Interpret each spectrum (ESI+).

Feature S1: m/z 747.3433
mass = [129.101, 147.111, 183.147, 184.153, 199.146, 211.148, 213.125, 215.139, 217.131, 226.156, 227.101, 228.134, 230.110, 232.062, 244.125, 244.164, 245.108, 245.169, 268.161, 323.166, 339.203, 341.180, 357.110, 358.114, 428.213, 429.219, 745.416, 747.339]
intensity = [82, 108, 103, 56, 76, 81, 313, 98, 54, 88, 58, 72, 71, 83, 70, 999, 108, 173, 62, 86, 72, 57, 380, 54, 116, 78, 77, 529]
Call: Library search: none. Formula candidates: C42H48N6O5P+ 0.41. Fragments with one fitting formula: 147.111 C6H15N2O2+. Retention time: 224 s.

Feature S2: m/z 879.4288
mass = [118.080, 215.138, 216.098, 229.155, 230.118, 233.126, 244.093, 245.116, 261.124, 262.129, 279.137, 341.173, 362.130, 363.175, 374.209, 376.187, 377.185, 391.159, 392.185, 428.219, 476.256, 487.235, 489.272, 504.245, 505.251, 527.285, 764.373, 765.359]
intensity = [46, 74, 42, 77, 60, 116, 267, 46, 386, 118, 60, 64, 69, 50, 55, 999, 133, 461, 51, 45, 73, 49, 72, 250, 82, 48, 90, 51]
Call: Ion C43H59N8O12+, likely [M+H]+ of C43H58N8O12; structure open. Retention time: 227 s.
Peak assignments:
  m/z 229.155 C11H21N2O3+

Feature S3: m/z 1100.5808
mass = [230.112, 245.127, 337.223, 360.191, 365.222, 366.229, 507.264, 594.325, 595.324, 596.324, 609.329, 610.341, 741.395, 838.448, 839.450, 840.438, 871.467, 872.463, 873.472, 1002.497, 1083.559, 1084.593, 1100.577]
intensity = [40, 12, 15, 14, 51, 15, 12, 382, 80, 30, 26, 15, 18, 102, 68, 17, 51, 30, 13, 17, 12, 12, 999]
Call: The ion is C55H78N11O13+. Retention time: 228 s.

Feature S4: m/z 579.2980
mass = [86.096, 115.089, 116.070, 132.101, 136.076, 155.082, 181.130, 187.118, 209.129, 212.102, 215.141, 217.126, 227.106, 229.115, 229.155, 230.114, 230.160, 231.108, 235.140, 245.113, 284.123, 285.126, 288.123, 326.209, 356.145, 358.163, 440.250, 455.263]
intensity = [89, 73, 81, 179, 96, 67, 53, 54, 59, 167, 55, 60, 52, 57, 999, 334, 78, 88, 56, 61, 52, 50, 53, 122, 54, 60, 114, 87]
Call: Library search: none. Formula: undetermined. Fragments with one fitting formula: 116.070 C5H10NO2+, 86.096 C5H12N+. Retention time: 228 s.

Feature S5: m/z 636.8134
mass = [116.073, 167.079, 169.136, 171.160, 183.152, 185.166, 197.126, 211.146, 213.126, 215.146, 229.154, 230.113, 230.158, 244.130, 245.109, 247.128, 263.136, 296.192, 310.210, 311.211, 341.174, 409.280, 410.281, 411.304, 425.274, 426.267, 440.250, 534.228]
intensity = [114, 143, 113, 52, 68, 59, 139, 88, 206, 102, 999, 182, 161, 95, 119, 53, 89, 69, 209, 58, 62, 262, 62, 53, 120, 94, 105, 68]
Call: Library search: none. Formula: undetermined. Fragments with one fitting formula: 169.136 C9H17N2O+, 116.073 C5H10NO2+. Retention time: 232 s.

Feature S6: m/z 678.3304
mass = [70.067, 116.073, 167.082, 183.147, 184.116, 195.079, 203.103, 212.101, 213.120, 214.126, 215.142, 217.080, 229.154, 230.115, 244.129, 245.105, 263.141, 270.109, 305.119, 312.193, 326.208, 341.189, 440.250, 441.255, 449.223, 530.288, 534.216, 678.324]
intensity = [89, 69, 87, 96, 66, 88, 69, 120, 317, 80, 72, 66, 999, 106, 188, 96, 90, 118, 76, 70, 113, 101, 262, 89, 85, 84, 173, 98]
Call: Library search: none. Formula: undetermined. Fragments with one fitting formula: 70.067 C4H8N+. Retention time: 237 s.

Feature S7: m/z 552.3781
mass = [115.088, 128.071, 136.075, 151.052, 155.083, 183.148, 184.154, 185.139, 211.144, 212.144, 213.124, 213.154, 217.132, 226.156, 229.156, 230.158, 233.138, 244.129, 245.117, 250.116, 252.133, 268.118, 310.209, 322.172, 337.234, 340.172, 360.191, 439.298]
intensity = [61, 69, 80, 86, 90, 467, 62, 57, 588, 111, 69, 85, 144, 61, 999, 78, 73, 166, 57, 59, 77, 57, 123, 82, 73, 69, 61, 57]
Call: Ion formula probably C28H50N5O6+. Retention time: 238 s.
Peak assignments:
  m/z 439.298 C27H39N2O3+ loss of CH11N3O3
  m/z 360.191 C14H26N5O6+ loss of C14H24
  m/z 340.172 C17H26NO6+
  m/z 322.172 C11H24N5O6+
  m/z 310.209 C11H28N5O5+
  m/z 245.117 C15H17O3+
  m/z 229.156 C11H21N2O3+
  m/z 226.156 C11H20N3O2+
  m/z 213.124 C10H17N2O3+
  m/z 212.144 C15H18N+
  m/z 211.144 C11H19N2O2+
  m/z 185.139 C8H17N4O+
  m/z 155.083 C7H11N2O2+
  m/z 151.052 C7H7N2O2+
  m/z 136.075 C8H10NO+
  m/z 128.071 C6H10NO2+
  m/z 115.088 C5H11N2O+
Ranked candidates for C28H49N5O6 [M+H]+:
  CCC(C)C(N)C(=O)N1CCCC1C(=O)NC(C(=O)N1CCCC1C(=O)NC(C(=O)O)C(C)CC)C(C)CC (in silico) (0.15)
  other (0.85)

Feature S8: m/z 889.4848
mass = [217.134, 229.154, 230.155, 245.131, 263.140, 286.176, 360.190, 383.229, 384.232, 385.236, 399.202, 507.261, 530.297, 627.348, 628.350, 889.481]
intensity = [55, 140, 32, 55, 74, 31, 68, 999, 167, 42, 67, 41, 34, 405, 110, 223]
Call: [M+H]+ of C46H64N8O10; a weak lead is CCC(C)C(NC(=O)C1CCCN1C(=O)CNC(=O)C1CCCN1C(=O)C(Cc1ccccc1)NC(=O)C1CCCN1C(=O)C(Cc1ccc(O)cc1)NC(=O)C(N)C(C)C)C(=O)O or something close to it. Retention time: 241 s.
Peak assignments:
  m/z 889.481 C46H65N8O10+ (precursor)
  m/z 263.140 C14H19N2O3+
  m/z 217.134 C13H17N2O+
Ranked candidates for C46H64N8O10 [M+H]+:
  CCC(C)C(NC(=O)C1CCCN1C(=O)CNC(=O)C1CCCN1C(=O)C(Cc1ccccc1)NC(=O)C1CCCN1C(=O)C(Cc1ccc(O)cc1)NC(=O)C(N)C(C)C)C(=O)O (0.38)
  other (0.62)

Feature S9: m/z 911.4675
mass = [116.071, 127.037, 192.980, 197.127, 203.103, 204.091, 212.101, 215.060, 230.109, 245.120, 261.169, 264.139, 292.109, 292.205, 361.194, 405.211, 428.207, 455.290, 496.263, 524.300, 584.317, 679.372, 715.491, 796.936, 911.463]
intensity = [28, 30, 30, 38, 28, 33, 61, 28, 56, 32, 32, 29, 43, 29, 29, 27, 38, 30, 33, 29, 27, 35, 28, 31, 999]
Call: [M+Na]+ of C46H64N8O10; a weak lead is CCC(C)C(NC(=O)C1CCCN1C(=O)CNC(=O)C1CCCN1C(=O)C(Cc1ccccc1)NC(=O)C1CCCN1C(=O)C(Cc1ccc(O)cc1)NC(=O)C(N)C(C)C)C(=O)O or something close to it. Class: Carboxylic acids and derivatives. This ion alone may not settle the call. Retention time: 242 s.
Peak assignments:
  m/z 911.463 C46H64N8NaO10+ (precursor)
  m/z 116.071 C5H10NO2+

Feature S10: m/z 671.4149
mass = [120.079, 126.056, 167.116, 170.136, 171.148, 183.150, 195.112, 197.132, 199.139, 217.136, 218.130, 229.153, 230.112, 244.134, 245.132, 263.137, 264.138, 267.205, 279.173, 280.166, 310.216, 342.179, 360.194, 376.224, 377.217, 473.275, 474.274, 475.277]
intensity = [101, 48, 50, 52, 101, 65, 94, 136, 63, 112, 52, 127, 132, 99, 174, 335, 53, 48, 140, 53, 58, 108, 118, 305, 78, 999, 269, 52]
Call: [M+H]+ of C35H54N6O7; a weak lead is CC(C)CC(NC(=O)C(Cc1ccccc1)NC(=O)C1CCCN1C(=O)C1CCCN1C(=O)C(NC(=O)C(N)C(C)C)C(C)C)C(=O)O or something close to it. Class: Polypeptides. Retention time: 243 s.
Peak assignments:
  m/z 474.274 C24H36N5O5+ loss of C11H19NO2
  m/z 280.166 C14H22N3O3+
  m/z 245.132 C19H17+
  m/z 244.134 C15H18NO2+
  m/z 229.153 C11H21N2O3+
  m/z 218.130 C12H16N3O+
  m/z 217.136 C13H17N2O+
  m/z 197.132 C15H17+
  m/z 195.112 C10H15N2O2+
  m/z 183.150 C10H19N2O+
  m/z 171.148 C9H19N2O+
  m/z 167.116 C4H15N4O3+
  m/z 126.056 C6H8NO2+
Ranked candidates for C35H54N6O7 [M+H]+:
  CC(C)CC(NC(=O)C(Cc1ccccc1)NC(=O)C1CCCN1C(=O)C1CCCN1C(=O)C(NC(=O)C(N)C(C)C)C(C)C)C(=O)O (0.54)
  CCC(C)C(NC(=O)C(Cc1ccccc1)NC(=O)C1CCCN1C(=O)C1CCCN1C(=O)C(NC(=O)C(N)C(C)C)C(C)C)C(=O)O (in silico) (0.05)
  other (0.41)

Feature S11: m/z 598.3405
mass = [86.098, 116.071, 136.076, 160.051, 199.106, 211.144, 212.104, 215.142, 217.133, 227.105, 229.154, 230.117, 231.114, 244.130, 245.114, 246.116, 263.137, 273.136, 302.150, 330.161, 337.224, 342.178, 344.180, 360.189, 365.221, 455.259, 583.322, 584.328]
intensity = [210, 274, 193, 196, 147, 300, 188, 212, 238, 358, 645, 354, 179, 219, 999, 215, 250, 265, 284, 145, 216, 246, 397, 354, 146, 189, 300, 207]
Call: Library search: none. Formula: undetermined. Fragments with one fitting formula: 116.071 C5H10NO2+, 86.098 C5H12N+. Retention time: 249 s.

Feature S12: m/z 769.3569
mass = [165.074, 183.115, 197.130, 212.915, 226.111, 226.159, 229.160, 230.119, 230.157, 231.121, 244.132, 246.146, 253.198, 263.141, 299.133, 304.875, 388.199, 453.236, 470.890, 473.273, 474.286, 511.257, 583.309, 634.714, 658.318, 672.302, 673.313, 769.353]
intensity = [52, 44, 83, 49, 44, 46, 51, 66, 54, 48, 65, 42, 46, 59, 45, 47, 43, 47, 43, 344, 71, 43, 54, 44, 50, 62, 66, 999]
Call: Ion C39H50N6NaO9+, likely [M+Na]+ of C39H50N6O9; structure open. This ion alone may not settle the call. Retention time: 254 s.
Peak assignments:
  m/z 769.353 C39H50N6NaO9+ (precursor)
  m/z 230.119 C14H16NO2+
  m/z 229.160 C16H21O+
  m/z 226.111 C12H12N5+

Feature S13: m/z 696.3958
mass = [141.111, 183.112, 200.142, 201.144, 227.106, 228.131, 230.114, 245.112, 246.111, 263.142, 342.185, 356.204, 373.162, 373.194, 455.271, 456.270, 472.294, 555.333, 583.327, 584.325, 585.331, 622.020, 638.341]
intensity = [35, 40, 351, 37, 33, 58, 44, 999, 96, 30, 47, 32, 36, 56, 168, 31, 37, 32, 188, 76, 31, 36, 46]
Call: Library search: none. Formula: undetermined. Retention time: 259 s.

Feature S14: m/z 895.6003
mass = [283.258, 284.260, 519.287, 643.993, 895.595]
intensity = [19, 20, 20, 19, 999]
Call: Ion formula probably C44H88NaO16+. This scan alone may not settle the call. Retention time: 500 s.

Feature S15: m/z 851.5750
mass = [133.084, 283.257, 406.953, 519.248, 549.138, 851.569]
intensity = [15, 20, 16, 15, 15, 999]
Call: Ion formula probably C42H84NaO15+. This ion alone may not settle the call. Retention time: 502 s.

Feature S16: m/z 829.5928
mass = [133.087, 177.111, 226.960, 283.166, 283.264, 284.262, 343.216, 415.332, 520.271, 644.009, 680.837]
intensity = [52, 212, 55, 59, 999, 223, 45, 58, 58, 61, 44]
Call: [M+H]+ of C42H84O15; a weak lead is CCCCCCCCCCCCCCCC(=O)OCCOCCOCCOCCOCCOCCOCCOCCOCCOCCOCCOCCOCCO or something close to it. Retention time: 502 s.
Peak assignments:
  m/z 415.332 C31H43+
  m/z 283.264 C18H35O2+
  m/z 177.111 C8H17O4+
  m/z 133.087 C6H13O3+
Ranked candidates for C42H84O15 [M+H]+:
  CCCCCCCCCCCCCCCC(=O)OCCOCCOCCOCCOCCOCCOCCOCCOCCOCCOCCOCCOCCO (0.61)
  other (0.39)

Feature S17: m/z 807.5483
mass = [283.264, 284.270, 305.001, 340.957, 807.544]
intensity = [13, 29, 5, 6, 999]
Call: [M+Na]+ of C40H80O14; a weak lead is CCCCCCCCCCCCCCCC(=O)OCCOCCOCCOCCOCCOCCOCCOCCOCCOCCOCCOCCO or something close to it. This ion alone may not settle the call. Retention time: 504 s.
Peak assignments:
  m/z 807.544 C40H80NaO14+ (precursor)
  m/z 283.264 C18H35O2+

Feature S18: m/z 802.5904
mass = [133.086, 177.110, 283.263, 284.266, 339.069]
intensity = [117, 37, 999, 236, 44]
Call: [M+NH4]+ of C40H80O14; a weak lead is CCCCCCCCCCCCCCCC(=O)OCCOCCOCCOCCOCCOCCOCCOCCOCCOCCOCCOCCO or something close to it. This scan alone may not settle the call. Retention time: 505 s.
Peak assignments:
  m/z 283.263 C18H35O2+
  m/z 133.086 C6H13O3+
Ranked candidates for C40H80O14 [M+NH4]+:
  CCCCCCCCCCCCCCCC(=O)OCCOCCOCCOCCOCCOCCOCCOCCOCCOCCOCCOCCO (0.66)
  other (0.34)

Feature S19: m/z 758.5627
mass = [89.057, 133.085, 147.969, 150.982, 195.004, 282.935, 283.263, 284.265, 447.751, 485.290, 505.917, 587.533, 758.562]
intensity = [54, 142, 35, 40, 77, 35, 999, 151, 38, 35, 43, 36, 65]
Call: Ion formula probably C38H80NO13+. This ion alone may not settle the call. Retention time: 507 s.
Peak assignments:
  m/z 758.562 C38H80NO13+ (precursor)
  m/z 283.263 C18H35O2+
  m/z 133.085 C6H13O3+

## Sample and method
Instrument: maXis
Sample: treatment: Chenodeoxycholic acid; time: 3 h; setting: bioreactor
Dataset: Bile Acid Bioreactor Samples
